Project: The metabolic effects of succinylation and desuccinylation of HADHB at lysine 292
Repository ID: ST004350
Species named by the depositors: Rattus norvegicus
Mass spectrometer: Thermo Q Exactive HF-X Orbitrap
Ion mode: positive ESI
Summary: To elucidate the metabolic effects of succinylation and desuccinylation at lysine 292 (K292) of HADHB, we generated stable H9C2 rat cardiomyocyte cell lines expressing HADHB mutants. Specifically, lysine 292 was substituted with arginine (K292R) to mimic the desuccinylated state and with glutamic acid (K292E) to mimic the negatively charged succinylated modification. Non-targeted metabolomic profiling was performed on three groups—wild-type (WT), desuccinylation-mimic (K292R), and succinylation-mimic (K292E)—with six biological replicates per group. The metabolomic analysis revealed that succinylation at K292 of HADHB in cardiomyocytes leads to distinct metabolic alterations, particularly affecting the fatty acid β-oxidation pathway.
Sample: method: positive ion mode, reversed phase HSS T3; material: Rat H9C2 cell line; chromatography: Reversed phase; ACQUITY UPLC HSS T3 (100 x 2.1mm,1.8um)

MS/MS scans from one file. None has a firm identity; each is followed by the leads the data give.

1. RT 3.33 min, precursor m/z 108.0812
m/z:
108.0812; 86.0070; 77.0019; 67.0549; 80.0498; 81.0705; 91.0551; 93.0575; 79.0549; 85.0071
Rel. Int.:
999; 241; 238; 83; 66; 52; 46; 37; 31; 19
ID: Losses from the precursor: NH3 to 91.0551, HCN to 81.0705, C2H4 to 80.0498. Low-mass fragments fit 81.0705 C6H9+, 80.0498 C5H6N+, 79.0549 C6H7+, 67.0549 C5H7+.

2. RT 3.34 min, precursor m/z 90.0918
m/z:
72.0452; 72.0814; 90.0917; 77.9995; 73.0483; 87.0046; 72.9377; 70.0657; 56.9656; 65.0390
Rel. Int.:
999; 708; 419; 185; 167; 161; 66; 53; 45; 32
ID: Likely formula C4H11NO ([M+H]+, ion C4H12NO+). Much of the strong signal is not assigned to this ion.

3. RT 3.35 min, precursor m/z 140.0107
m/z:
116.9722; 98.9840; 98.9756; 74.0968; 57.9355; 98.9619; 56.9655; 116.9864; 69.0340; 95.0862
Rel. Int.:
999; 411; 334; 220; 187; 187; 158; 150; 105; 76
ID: Unknown.

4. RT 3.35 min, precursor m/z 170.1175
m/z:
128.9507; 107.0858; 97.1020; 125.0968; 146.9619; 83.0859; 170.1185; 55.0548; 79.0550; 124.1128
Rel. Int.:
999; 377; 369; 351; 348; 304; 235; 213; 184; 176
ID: Ion formula C9H16NO2+; adduct and structure open.

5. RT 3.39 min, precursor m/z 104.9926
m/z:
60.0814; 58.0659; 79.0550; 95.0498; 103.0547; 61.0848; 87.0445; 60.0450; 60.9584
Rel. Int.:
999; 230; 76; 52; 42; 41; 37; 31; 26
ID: Unknown.

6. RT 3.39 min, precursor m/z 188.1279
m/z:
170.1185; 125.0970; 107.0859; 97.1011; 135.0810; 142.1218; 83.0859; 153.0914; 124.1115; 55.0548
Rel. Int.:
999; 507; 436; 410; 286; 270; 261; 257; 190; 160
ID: [M+H]+ of C9H17NO3; best candidate, uncertain: 9-amino-9-oxononanoic acid, NC(=O)CCCCCCCC(=O)O. Class: Fatty Acyls.
Ranked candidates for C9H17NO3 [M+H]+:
0.51 9-amino-9-oxononanoic acid, NC(=O)CCCCCCCC(=O)O
0.07 8-amino-7-oxononanoic acid, CC(N)C(=O)CCCCCC(=O)O
0.05 8-amino-2-methyl-8-oxooctanoic acid, CC(CCCCCC(N)=O)C(=O)O
0.37 something else

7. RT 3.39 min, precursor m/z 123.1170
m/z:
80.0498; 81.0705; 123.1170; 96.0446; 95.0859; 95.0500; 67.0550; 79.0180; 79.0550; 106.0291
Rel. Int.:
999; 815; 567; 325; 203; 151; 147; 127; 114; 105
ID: Ion formula C9H15+; adduct and structure open.

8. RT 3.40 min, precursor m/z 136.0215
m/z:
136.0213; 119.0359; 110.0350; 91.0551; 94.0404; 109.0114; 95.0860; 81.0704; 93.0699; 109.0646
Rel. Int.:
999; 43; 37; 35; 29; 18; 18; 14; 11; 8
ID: Tentative composition C7H6NS+. This spectrum alone may not be enough to confirm it.

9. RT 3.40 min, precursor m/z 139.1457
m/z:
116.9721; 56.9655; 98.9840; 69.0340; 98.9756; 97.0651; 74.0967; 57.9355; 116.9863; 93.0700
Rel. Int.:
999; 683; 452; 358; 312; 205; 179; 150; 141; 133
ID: Unknown.

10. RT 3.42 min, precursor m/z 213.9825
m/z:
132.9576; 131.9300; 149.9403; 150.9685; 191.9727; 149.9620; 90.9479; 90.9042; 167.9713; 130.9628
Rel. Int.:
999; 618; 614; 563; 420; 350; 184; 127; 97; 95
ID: Reads as inorganic or metal-containing ion.

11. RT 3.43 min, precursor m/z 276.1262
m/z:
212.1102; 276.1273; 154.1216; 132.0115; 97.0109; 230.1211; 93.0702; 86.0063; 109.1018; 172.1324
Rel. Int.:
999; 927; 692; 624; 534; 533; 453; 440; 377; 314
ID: [M+H]+ of C12H21NO4S; best candidate, uncertain: 2-(7-carboxyheptyl)-1,3-thiazolidine-4-carboxylic acid, O=C(O)CCCCCCCC1NC(C(=O)O)CS1.
Ranked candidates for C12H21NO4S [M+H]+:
0.68 2-(7-carboxyheptyl)-1,3-thiazolidine-4-carboxylic acid, O=C(O)CCCCCCCC1NC(C(=O)O)CS1
0.32 something else

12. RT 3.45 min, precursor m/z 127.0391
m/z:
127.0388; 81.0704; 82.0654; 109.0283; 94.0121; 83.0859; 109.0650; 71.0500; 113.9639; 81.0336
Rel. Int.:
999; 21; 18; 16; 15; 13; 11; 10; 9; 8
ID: Ion formula C6H7O3+; adduct and structure open.

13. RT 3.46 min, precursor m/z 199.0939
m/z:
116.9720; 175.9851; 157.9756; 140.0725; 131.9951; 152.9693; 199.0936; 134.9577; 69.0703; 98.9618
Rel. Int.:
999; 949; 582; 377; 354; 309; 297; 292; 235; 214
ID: Low-mass fragments fit 69.0703 C5H9+.

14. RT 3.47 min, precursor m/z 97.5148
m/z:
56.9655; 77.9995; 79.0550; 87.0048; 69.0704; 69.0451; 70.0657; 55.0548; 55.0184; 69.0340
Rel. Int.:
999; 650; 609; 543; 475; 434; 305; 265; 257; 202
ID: No annotation.

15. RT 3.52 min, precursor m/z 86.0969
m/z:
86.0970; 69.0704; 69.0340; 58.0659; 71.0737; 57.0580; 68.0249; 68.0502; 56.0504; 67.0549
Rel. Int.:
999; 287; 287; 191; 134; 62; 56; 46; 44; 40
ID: Losses from the precursor: NH3 to 69.0704, C2H4 to 58.0659. Low-mass fragments fit 69.0704 C5H9+.

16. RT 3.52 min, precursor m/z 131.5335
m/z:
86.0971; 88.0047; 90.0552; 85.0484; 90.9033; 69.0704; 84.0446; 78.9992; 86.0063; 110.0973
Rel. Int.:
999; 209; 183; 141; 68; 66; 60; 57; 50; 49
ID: Unassigned.

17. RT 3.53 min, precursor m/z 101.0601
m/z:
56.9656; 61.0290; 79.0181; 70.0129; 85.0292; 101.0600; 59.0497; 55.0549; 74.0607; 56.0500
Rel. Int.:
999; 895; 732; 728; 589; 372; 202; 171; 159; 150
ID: Losses from the precursor: C2H2O to 59.0497, CH2O2 to 55.0549. Low-mass fragments fit 61.0290 C2H5O2+, 59.0497 C3H7O+, 56.0500 C3H6N+, 55.0549 C4H7+.

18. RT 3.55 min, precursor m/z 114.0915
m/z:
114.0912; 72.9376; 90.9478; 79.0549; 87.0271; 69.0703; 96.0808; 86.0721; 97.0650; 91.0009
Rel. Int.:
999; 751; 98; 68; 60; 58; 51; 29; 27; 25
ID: Tentative composition C6H12NO+. May be an in-source fragment.

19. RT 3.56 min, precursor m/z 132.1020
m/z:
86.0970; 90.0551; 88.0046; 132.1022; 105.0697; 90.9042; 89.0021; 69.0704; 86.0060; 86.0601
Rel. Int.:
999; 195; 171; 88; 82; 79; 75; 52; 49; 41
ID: Tentatively Leucine, CC(C)CC(N)C(=O)O or a related isomer (C6H13NO2, [M+H]+).
Ranked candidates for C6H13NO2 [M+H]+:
0.68 Leucine, CC(C)CC(N)C(=O)O
0.05 Isoleucine, CCC(C)C(N)C(=O)O
0.27 something else

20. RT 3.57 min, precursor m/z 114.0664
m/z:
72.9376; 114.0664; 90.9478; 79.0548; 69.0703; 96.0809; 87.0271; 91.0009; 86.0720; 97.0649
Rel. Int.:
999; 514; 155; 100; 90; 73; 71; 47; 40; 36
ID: Tentative composition C4H8N3O+.

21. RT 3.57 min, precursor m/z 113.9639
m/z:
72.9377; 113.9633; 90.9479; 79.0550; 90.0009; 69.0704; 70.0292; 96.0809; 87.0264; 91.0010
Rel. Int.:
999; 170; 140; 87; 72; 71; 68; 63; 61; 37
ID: Probably not a sample metabolite as such: iron adduct ion, FeC2H4NO+.

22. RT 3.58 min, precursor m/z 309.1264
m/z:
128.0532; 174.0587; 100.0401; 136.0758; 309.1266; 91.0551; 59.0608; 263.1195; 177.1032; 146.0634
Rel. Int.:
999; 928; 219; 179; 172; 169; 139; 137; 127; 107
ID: [M+H]+ of C15H20N2O3S, probably benzylpenilloic acid, CC1(C)SC(CNC(=O)Cc2ccccc2)NC1C(=O)O.
Ranked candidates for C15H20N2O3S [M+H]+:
0.78 benzylpenilloic acid, CC1(C)SC(CNC(=O)Cc2ccccc2)NC1C(=O)O
0.22 something else

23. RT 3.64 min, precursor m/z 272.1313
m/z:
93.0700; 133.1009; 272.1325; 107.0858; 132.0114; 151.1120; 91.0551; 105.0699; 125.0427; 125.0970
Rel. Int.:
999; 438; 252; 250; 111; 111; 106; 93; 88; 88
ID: Tentative composition C13H22NO3S+.

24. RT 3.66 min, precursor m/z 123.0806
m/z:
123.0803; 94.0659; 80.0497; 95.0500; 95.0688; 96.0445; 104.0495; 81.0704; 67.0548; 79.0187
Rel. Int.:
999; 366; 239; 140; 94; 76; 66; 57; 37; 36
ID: Likely formula C8H10O ([M+H]+, ion C8H11O+).

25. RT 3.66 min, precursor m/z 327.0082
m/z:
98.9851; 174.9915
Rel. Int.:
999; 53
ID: Ion formula C9H19Cl3O4P+; adduct and structure open.

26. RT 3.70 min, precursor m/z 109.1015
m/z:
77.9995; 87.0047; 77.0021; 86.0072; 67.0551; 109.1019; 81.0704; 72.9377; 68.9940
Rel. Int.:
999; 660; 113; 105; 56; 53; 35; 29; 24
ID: Tentative composition C8H13+. May be an in-source fragment. Much of the strong signal is not assigned to this ion.

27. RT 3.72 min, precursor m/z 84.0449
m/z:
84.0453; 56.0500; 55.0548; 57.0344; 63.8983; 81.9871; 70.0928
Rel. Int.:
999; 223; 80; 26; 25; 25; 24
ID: Losses from the precursor: HCN to 57.0344, CO to 56.0500. Low-mass fragments fit 56.0500 C3H6N+.

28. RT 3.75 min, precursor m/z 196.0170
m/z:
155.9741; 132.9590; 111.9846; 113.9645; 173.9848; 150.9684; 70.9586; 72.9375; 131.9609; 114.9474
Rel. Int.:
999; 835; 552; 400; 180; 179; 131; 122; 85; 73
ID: Reads as inorganic or metal-containing ion.

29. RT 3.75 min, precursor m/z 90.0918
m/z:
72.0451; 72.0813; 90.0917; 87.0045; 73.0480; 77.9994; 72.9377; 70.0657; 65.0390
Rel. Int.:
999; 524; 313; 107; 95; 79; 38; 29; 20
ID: Likely formula C4H11NO ([M+H]+, ion C4H12NO+). Much of the strong signal is not assigned to this ion.

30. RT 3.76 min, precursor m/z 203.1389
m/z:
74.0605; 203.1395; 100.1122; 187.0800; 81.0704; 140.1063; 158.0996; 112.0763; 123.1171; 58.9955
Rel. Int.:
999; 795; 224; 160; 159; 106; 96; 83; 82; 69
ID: Tentative composition C9H19N2O3+.

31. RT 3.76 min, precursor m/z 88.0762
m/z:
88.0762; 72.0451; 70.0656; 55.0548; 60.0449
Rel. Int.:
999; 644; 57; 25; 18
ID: Likely formula C4H9NO ([M+H]+, ion C4H10NO+).
Ranked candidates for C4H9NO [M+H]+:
0.34 Dimethylacetamide, CC(=O)N(C)C
0.14 Butyramide, CCCC(N)=O
0.11 Isobutyramide, CC(C)C(N)=O
0.04 3-aminobut-3-en-1-ol, C=C(N)CCO
0.04 3-iminobutan-1-ol, CC(=N)CCO
0.33 something else

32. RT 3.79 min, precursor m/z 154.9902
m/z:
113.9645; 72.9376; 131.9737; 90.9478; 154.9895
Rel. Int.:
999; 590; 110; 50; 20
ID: Reads as inorganic or metal-containing ion.

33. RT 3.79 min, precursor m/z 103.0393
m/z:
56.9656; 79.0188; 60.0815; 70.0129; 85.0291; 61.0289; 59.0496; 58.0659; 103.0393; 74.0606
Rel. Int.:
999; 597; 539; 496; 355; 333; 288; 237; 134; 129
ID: Tentative composition C4H7O3+. This spectrum alone may not be enough to confirm it. Much of the strong signal is not assigned to this ion.

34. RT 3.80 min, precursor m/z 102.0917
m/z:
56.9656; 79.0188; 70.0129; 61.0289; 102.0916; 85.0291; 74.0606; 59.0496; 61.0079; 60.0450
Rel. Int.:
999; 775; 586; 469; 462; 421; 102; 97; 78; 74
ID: Tentative composition C5H12NO+. This scan alone may not settle the call. Much of the strong signal is not assigned to this ion.
